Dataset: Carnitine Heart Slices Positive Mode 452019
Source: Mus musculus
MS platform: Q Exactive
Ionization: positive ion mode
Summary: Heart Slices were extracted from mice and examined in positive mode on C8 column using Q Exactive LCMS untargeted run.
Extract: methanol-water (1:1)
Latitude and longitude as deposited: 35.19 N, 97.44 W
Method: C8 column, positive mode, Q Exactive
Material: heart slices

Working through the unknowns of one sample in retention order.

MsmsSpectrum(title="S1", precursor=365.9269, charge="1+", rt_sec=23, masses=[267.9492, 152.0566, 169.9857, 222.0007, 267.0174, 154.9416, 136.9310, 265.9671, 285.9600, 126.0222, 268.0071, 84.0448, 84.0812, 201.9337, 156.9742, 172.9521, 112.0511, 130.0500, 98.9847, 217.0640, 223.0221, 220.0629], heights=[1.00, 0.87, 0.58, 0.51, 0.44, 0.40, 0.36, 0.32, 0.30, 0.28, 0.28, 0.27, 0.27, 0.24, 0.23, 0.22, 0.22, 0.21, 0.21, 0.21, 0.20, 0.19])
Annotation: Fragments with one fitting formula: 130.0500 C5H8NO3+, 84.0812 C5H10N+, 84.0448 C4H6NO+. Commonly read as 84.0812 (lysine or pipecolate immonium), 84.0448 (glutamate or glutamine fragment), though other structures fit.

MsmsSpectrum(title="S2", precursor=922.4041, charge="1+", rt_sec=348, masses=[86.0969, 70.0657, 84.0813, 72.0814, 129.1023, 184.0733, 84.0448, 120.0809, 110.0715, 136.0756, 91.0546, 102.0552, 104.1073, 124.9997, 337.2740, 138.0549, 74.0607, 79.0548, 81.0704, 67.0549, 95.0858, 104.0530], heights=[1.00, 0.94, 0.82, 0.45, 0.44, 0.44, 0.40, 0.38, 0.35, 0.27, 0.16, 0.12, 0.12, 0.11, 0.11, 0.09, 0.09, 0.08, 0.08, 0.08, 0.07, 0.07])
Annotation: Fragments with one fitting formula: 120.0809 C8H10N+, 110.0715 C5H8N3+, 104.1073 C5H14NO+, 102.0552 C4H8NO2+, 95.0858 C7H11+, 91.0546 C7H7+, 86.0969 C5H12N+, 84.0813 C5H10N+, 84.0448 C4H6NO+, 81.0704 C6H9+, 79.0548 C6H7+, 74.0607 C3H8NO+, 72.0814 C4H10N+, 70.0657 C4H8N+, 67.0549 C5H7+. Commonly read as 120.0809 (phenylalanine immonium), 110.0715 (histidine immonium), 91.0546 (benzyl or tropylium), though other structures fit.

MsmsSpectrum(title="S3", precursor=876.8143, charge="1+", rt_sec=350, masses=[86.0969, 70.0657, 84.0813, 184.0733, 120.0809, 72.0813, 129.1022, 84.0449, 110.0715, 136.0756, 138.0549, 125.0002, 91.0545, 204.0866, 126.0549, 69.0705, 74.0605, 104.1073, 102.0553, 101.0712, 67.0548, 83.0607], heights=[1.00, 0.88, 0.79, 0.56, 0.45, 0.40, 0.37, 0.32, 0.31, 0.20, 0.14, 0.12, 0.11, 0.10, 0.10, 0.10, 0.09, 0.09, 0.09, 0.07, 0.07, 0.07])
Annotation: Fragments with one fitting formula: 120.0809 C8H10N+, 110.0715 C5H8N3+, 104.1073 C5H14NO+, 102.0553 C4H8NO2+, 101.0712 C4H9N2O+, 91.0545 C7H7+, 86.0969 C5H12N+, 84.0813 C5H10N+, 84.0449 C4H6NO+, 83.0607 C4H7N2+, 74.0605 C3H8NO+, 72.0813 C4H10N+, 70.0657 C4H8N+, 69.0705 C5H9+, 67.0548 C5H7+. Commonly read as 120.0809 (phenylalanine immonium), 110.0715 (histidine immonium), 84.0813 (lysine or pipecolate immonium), though other structures fit.

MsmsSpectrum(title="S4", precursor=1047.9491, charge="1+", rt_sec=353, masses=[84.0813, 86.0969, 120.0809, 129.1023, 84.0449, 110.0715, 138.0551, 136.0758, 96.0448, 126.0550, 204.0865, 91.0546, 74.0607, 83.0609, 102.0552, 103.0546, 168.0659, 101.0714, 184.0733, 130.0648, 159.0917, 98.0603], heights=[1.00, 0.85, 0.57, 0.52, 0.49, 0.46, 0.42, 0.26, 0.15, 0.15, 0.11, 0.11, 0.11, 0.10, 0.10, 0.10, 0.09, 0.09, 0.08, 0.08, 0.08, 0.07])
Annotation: Fragments with one fitting formula: 159.0917 C10H11N2+, 130.0648 C9H8N+, 120.0809 C8H10N+, 110.0715 C5H8N3+, 103.0546 C8H7+, 102.0552 C4H8NO2+, 101.0714 C4H9N2O+, 98.0603 C5H8NO+, 96.0448 C5H6NO+, 91.0546 C7H7+, 86.0969 C5H12N+, 84.0813 C5H10N+, 84.0449 C4H6NO+, 83.0609 C4H7N2+, 74.0607 C3H8NO+. Commonly read as 120.0809 (phenylalanine immonium), 110.0715 (histidine immonium), 84.0813 (lysine or pipecolate immonium), though other structures fit.

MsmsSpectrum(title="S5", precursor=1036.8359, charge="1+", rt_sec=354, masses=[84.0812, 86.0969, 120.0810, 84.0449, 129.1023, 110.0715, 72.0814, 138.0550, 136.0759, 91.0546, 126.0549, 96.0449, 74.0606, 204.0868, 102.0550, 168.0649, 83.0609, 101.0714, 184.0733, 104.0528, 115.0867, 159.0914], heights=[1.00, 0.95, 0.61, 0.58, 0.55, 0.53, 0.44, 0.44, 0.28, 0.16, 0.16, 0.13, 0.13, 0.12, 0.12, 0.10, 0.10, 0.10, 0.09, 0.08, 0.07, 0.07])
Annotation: Fragments with one fitting formula: 159.0914 C10H11N2+, 120.0810 C8H10N+, 115.0867 C5H11N2O+, 110.0715 C5H8N3+, 102.0550 C4H8NO2+, 101.0714 C4H9N2O+, 96.0449 C5H6NO+, 91.0546 C7H7+, 86.0969 C5H12N+, 84.0812 C5H10N+, 84.0449 C4H6NO+, 83.0609 C4H7N2+, 74.0606 C3H8NO+, 72.0814 C4H10N+. Commonly read as 120.0810 (phenylalanine immonium), 110.0715 (histidine immonium), 91.0546 (benzyl or tropylium), though other structures fit.

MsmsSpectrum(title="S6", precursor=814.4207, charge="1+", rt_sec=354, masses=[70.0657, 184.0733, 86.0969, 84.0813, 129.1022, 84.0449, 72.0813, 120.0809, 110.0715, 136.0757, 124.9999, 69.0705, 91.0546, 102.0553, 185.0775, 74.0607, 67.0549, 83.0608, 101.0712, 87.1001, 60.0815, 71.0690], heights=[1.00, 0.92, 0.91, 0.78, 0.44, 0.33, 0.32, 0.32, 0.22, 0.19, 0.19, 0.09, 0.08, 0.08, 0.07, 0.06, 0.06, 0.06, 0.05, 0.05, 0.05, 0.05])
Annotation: Fragments with one fitting formula: 120.0809 C8H10N+, 110.0715 C5H8N3+, 102.0553 C4H8NO2+, 101.0712 C4H9N2O+, 91.0546 C7H7+, 86.0969 C5H12N+, 84.0813 C5H10N+, 84.0449 C4H6NO+, 83.0608 C4H7N2+, 74.0607 C3H8NO+, 72.0813 C4H10N+, 70.0657 C4H8N+, 69.0705 C5H9+, 67.0549 C5H7+. Commonly read as 120.0809 (phenylalanine immonium), 110.0715 (histidine immonium), 84.0813 (lysine or pipecolate immonium), though other structures fit.

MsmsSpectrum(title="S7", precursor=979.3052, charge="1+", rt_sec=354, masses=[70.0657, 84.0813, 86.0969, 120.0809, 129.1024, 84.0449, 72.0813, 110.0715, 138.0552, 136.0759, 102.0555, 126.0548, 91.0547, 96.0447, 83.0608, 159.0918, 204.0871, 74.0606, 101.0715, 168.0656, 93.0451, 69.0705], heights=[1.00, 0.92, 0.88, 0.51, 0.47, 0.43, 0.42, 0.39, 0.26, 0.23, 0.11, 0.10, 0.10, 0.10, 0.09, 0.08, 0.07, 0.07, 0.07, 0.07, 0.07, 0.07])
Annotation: Fragments with one fitting formula: 159.0918 C10H11N2+, 120.0809 C8H10N+, 110.0715 C5H8N3+, 102.0555 C4H8NO2+, 101.0715 C4H9N2O+, 96.0447 C5H6NO+, 93.0451 C5H5N2+, 91.0547 C7H7+, 86.0969 C5H12N+, 84.0813 C5H10N+, 84.0449 C4H6NO+, 83.0608 C4H7N2+, 74.0606 C3H8NO+, 72.0813 C4H10N+, 70.0657 C4H8N+, 69.0705 C5H9+. Commonly read as 120.0809 (phenylalanine immonium), 110.0715 (histidine immonium), 84.0813 (lysine or pipecolate immonium), though other structures fit.

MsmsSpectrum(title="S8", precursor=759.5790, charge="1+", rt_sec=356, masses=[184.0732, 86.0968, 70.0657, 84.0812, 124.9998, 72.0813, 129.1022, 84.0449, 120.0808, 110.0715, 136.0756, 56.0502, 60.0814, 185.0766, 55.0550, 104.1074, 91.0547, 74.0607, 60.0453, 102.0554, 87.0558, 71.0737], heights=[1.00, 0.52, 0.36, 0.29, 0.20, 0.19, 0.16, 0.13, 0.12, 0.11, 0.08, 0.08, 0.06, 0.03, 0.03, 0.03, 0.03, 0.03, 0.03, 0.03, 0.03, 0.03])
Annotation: Fragments with one fitting formula: 120.0808 C8H10N+, 110.0715 C5H8N3+, 86.0968 C5H12N+, 84.0812 C5H10N+, 84.0449 C4H6NO+, 72.0813 C4H10N+, 70.0657 C4H8N+, 60.0814 C3H10N+, 56.0502 C3H6N+. Commonly read as 84.0812 (lysine or pipecolate immonium), 70.0657 (proline immonium), though other structures fit.

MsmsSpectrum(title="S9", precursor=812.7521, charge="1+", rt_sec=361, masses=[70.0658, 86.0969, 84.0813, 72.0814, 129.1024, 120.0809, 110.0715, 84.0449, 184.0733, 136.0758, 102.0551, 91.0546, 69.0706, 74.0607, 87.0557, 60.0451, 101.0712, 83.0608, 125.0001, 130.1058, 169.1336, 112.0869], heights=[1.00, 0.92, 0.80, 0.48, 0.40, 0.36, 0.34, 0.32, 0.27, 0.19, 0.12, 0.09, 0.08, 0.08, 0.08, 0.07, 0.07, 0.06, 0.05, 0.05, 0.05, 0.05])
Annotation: Fragments with one fitting formula: 120.0809 C8H10N+, 110.0715 C5H8N3+, 102.0551 C4H8NO2+, 101.0712 C4H9N2O+, 91.0546 C7H7+, 87.0557 C3H7N2O+, 86.0969 C5H12N+, 84.0813 C5H10N+, 84.0449 C4H6NO+, 83.0608 C4H7N2+, 74.0607 C3H8NO+, 72.0814 C4H10N+, 70.0658 C4H8N+, 69.0706 C5H9+, 60.0451 C2H6NO+. Commonly read as 120.0809 (phenylalanine immonium), 110.0715 (histidine immonium), 84.0813 (lysine or pipecolate immonium), though other structures fit.

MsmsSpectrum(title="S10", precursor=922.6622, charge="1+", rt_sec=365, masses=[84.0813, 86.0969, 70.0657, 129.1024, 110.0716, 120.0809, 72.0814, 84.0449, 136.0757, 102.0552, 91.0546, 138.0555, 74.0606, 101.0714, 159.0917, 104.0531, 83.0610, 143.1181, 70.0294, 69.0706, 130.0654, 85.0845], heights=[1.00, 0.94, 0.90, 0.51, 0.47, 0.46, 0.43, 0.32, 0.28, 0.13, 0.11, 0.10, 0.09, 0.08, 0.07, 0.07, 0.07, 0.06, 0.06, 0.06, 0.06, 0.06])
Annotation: Fragments with one fitting formula: 159.0917 C10H11N2+, 138.0555 C7H8NO2+, 130.0654 C9H8N+, 120.0809 C8H10N+, 110.0716 C5H8N3+, 102.0552 C4H8NO2+, 101.0714 C4H9N2O+, 91.0546 C7H7+, 86.0969 C5H12N+, 84.0813 C5H10N+, 84.0449 C4H6NO+, 83.0610 C4H7N2+, 74.0606 C3H8NO+, 72.0814 C4H10N+, 70.0657 C4H8N+, 70.0294 C3H4NO+, 69.0706 C5H9+. Commonly read as 120.0809 (phenylalanine immonium), 110.0716 (histidine immonium), 86.0969 (leucine or isoleucine immonium), though other structures fit.

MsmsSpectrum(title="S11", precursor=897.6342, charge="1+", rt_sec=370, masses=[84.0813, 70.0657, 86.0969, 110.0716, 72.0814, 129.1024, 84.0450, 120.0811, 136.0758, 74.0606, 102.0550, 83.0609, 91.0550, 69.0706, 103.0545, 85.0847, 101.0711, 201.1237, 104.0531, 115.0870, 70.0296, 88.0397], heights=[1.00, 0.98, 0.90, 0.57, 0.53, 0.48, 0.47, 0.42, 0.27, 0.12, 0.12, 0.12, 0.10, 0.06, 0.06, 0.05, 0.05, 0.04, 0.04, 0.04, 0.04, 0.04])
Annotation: Fragments with one fitting formula: 120.0811 C8H10N+, 110.0716 C5H8N3+, 103.0545 C8H7+, 102.0550 C4H8NO2+, 91.0550 C7H7+, 86.0969 C5H12N+, 84.0813 C5H10N+, 84.0450 C4H6NO+, 83.0609 C4H7N2+, 74.0606 C3H8NO+, 72.0814 C4H10N+, 70.0657 C4H8N+, 69.0706 C5H9+. Commonly read as 120.0811 (phenylalanine immonium), 110.0716 (histidine immonium), 86.0969 (leucine or isoleucine immonium), though other structures fit.
